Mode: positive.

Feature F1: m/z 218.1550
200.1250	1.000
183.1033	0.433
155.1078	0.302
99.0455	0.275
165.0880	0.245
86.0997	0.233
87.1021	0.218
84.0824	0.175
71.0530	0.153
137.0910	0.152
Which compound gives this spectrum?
Tentative composition C14H20NO+. The call may need more than this one scan. Some main peaks are unassigned, so the spectrum may be mixed. RT = 257 s

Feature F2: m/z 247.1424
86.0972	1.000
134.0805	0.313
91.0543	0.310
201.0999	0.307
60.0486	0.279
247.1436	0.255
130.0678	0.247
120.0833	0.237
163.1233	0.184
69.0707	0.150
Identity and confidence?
Low-mass fragments fit 91.0543 C7H7+, 86.0972 C5H12N+, 69.0707 C5H9+. Often a marker: 91.0543 (benzyl or tropylium), 86.0972 (leucine or isoleucine immonium); isomers are possible. No confident formula. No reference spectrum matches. RT = 257 s

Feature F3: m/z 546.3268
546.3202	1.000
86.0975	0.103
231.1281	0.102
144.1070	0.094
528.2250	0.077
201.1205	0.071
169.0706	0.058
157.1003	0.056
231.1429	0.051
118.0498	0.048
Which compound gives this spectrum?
Low-mass fragments fit 118.0498 C4H8NO3+, 86.0975 C5H12N+. Often a marker: 86.0975 (leucine or isoleucine immonium); isomers are possible. No confident formula. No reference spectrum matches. RT = 257 s

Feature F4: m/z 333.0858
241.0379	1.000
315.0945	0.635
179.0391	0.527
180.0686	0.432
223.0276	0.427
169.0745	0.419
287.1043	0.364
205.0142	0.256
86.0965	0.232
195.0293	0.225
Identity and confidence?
Low-mass fragments fit 86.0965 C5H12N+. Often a marker: 86.0965 (leucine or isoleucine immonium); isomers are possible. No confident formula. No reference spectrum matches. RT = 258 s

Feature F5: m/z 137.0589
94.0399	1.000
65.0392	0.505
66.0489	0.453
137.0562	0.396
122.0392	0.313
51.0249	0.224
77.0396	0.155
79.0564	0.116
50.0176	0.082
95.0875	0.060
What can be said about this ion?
Low-mass fragments fit 77.0396 C6H5+, 65.0392 C5H5+. No confident formula. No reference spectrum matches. RT = 259 s

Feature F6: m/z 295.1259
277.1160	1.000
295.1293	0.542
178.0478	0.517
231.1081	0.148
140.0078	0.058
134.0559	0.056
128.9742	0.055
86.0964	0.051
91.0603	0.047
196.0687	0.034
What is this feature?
Neutral losses: H2O to 277.1160. Low-mass fragments fit 86.0964 C5H12N+. Ranked ion formulas (unconfirmed): C12H20N2NaO5+ 0.12. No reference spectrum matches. RT = 262 s

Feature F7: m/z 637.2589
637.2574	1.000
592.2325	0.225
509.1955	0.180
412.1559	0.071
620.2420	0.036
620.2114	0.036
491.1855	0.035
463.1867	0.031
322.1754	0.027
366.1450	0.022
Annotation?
C29H38N6NaO9+; most likely C29H38N6O9 as [M+Na]+. No structure assigned. Another ion of the same compound would help confirm this. RT = 262 s

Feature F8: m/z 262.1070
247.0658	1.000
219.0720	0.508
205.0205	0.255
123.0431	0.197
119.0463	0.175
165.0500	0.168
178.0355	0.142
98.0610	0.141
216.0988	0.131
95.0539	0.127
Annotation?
C14H16NO4+; most likely C14H15NO4 as [M+H]+. No structure assigned. Some main peaks are unassigned, so the spectrum may be mixed. RT = 265 s

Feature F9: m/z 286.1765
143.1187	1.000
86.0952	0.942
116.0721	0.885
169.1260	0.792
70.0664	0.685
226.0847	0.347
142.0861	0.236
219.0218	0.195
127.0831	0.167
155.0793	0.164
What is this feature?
C13H24N3O4+; most likely C13H23N3O4 as [M+H]+. No structure assigned. RT = 265 s

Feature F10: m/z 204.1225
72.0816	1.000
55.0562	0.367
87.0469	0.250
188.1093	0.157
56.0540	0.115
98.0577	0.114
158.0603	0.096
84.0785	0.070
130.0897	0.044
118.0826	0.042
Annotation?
The ion is C9H18NO4+. RT = 271 s

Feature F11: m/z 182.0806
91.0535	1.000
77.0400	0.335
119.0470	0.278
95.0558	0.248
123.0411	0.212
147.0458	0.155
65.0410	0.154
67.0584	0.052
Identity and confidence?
Tentative composition C9H12NO3+. The call may need more than this one scan. RT = 272 s

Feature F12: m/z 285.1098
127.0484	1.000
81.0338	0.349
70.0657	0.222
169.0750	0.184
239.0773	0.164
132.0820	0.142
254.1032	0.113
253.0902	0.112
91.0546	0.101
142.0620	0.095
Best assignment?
Low-mass fragments fit 91.0546 C7H7+, 70.0657 C4H8N+. Often a marker: 70.0657 (proline immonium); isomers are possible. No confident formula. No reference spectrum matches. RT = 272 s

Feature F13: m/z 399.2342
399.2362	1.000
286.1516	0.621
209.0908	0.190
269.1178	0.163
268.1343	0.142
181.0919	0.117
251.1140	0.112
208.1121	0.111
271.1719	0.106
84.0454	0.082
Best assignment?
Low-mass fragments fit 84.0454 C4H6NO+. No confident formula. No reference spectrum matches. RT = 272 s

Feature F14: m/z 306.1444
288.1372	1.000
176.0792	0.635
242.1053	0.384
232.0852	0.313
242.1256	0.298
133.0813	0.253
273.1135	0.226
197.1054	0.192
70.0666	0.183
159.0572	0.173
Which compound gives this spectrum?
Tentative composition C15H20N3O4+. RT = 275 s.
Annotated peaks: 197.1054: C10H15NO3+•; 232.0852: C12H12N2O3+•; 242.1053: C14H14N2O2+•; 242.1256: C11H18N2O4+•

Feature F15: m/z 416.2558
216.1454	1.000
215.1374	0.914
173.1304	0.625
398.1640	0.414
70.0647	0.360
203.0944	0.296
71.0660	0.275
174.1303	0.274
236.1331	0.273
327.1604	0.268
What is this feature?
Tentative composition C19H35N4O6+. The selected precursor is its M+1 isotope peak. RT = 278 s

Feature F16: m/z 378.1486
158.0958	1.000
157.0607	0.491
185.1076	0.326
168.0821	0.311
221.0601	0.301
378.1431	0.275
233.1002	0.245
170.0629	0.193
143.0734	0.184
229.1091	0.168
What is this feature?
Low-mass fragments fit 157.0607 C6H9N2O3+. Ranked ion formulas (unconfirmed): C18H24N3O4S+ 0.13. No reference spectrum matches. RT = 280 s

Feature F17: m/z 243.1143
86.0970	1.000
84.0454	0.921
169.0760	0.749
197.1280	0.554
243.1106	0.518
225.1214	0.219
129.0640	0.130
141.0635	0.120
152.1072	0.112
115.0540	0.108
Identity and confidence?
Low-mass fragments fit 115.0540 C9H7+, 86.0970 C5H12N+, 84.0454 C4H6NO+. Often a marker: 86.0970 (leucine or isoleucine immonium), 84.0454 (glutamate or glutamine fragment); isomers are possible. No confident formula. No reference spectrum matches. RT = 280 s

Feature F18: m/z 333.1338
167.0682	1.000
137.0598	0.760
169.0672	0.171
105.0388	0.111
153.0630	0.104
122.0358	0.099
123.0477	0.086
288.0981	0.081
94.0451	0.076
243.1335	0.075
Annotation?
Tentative composition C18H21O6+. Some main peaks are unassigned, so the spectrum may be mixed. RT = 281 s

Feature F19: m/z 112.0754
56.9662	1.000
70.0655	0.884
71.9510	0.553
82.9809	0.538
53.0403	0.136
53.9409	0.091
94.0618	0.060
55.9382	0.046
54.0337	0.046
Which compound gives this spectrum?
The ion is C6H10NO+. Some main peaks are unassigned, so the spectrum may be mixed. RT = 281 s

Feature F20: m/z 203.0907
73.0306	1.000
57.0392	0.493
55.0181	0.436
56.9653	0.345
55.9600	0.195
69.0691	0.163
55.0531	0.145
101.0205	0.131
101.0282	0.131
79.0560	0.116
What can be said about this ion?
C9H15O5+; most likely C9H14O5 as [M+H]+. No structure assigned. Some main peaks are unassigned, so the spectrum may be mixed. RT = 285 s

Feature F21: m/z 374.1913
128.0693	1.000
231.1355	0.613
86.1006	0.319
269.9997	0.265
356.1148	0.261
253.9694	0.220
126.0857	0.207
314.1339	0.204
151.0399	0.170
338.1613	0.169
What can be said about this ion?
No confident formula. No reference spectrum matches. RT = 285 s

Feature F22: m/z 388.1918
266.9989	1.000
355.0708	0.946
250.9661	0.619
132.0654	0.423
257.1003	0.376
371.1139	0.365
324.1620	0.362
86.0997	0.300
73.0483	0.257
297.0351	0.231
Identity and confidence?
Low-mass fragments fit 132.0654 C5H10NO3+. No confident formula. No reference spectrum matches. RT = 285 s

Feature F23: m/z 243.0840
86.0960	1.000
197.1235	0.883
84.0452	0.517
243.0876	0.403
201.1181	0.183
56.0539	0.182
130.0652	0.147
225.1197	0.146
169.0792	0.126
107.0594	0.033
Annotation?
No confident formula. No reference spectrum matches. RT = 287 s

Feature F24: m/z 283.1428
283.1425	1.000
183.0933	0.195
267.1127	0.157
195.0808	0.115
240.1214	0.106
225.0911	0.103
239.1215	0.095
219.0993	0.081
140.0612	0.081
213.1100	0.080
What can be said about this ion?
Ranked ion formulas (unconfirmed): C17H19N2O2+ 0.58. Top candidate: [M+H]+ of C17H18N2O2. Assuming C17H19N2O2+: assigned ions: 267.1127 C16H15N2O2+, 225.0911 C15H13O2+, 195.0808 C14H11O+, 183.0933 C12H11N2+. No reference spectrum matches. RT = 287 s

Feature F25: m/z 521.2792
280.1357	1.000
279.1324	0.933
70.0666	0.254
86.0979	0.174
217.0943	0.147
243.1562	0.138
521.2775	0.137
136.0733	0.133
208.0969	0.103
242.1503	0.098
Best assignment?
C25H38N5O7+; most likely C25H37N5O7 as [M+H]+. No structure assigned. The selected precursor is its M+1 isotope peak. RT = 287 s

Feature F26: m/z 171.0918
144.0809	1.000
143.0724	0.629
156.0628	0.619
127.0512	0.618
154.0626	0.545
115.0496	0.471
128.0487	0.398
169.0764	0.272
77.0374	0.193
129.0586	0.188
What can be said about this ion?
C11H11N2+; most likely C11H10N2 as [M+H]+. No structure assigned. RT = 288 s

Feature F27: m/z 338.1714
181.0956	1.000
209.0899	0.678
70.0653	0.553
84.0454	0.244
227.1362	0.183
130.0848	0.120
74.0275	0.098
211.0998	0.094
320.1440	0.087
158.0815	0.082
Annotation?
Low-mass fragments fit 84.0454 C4H6NO+, 70.0653 C4H8N+. Often a marker: 84.0454 (glutamate or glutamine fragment), 70.0653 (proline immonium); isomers are possible. Ranked ion formulas (unconfirmed): C14H29NO6P+ 0.36. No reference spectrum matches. RT = 288 s

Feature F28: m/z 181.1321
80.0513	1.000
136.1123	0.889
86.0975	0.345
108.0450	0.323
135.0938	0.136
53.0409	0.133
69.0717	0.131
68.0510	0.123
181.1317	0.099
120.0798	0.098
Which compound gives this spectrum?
Neutral losses: CH3NO to 136.1123. Low-mass fragments fit 136.1123 C9H14N+, 86.0975 C5H12N+. Often a marker: 86.0975 (leucine or isoleucine immonium); isomers are possible. No confident formula. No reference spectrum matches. RT = 289 s

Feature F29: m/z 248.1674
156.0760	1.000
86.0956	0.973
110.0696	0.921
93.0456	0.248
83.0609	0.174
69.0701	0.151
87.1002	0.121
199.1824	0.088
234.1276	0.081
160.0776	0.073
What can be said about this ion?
The ion is C11H23N2O4+. The selected precursor is its M+1 isotope peak. RT = 289 s

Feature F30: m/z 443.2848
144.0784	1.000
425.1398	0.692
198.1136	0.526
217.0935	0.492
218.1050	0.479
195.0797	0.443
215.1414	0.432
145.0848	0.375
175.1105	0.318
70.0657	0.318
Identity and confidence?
Tentative composition C21H39N4O6+. Another ion of the same compound would help confirm this. RT = 292 s.
Annotated peaks: 70.0657: C4H8N+; 175.1105: C10H13N3+•; 195.0797: C14H11O+; 198.1136: C10H16NO3+; 215.1414: C13H17N3+•; 217.0935: C7H13N4O4+; 218.1050: C12H14N2O2+•

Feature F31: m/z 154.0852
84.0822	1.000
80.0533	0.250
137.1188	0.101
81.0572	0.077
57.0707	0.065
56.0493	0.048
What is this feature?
The ion is C8H12NO2+. Another ion of the same compound would help confirm this. RT = 293 s

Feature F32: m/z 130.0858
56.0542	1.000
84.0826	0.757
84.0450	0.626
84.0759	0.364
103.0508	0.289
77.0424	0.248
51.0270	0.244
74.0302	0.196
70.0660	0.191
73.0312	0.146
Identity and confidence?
C6H12NO2+; most likely C6H11NO2 as [M+H]+. No structure assigned. RT = 294 s

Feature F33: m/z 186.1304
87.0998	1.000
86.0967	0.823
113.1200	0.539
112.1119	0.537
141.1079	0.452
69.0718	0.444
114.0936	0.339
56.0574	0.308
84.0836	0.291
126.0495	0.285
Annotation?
Low-mass fragments fit 112.1119 C7H14N+, 86.0967 C5H12N+. Often a marker: 86.0967 (leucine or isoleucine immonium); isomers are possible. No confident formula. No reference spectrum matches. RT = 294 s

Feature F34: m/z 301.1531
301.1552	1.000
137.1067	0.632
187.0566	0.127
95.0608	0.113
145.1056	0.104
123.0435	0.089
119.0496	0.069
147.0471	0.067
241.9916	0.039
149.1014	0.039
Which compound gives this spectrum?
Low-mass fragments fit 95.0608 C5H7N2+. No confident formula. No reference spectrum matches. RT = 296 s

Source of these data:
Source given for the study: vinegar
Instrument: Agilent 5977B,  TripleTOF5600
Material: commercial vinegar
Title: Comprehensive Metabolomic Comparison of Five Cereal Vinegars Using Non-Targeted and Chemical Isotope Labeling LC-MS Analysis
